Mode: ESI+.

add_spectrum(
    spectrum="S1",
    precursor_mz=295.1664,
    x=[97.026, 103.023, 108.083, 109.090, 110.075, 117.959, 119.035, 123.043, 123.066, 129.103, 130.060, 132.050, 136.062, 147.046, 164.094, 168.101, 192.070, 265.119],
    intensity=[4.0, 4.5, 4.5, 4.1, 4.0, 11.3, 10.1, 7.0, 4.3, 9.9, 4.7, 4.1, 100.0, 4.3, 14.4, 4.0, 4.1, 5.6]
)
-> Tentative composition C15H23N2O4+. The call may need more than this one scan. RT = 883 s.
Candidates for C15H22N2O4 [M+H]+, with the chance of each: 10% Cc1cc2nc(C)n(CC(O)C(O)C(O)CO)c2cc1C (in silico); 90% not listed
Peak formulas, by exact mass: 119.035 = C4H7O4+; 123.066 = C4H11O4+; 129.103 = C6H13N2O+; 136.062 = C7H8N2O+•; 164.094 = C9H12N2O+•; 265.119 = C13H17N2O4+ (C2H6 lost)

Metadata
Species: Pseudomonas aeruginosa
Mass spectrometer: maXis
Preparation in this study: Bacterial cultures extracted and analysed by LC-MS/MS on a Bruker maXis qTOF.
Genotype: phzF2 transposon insertion mutant
Strain: PAO1 phzF2 transposon mutant
Title: Paeruginosa PAO1 - PhzF2 metabolomics
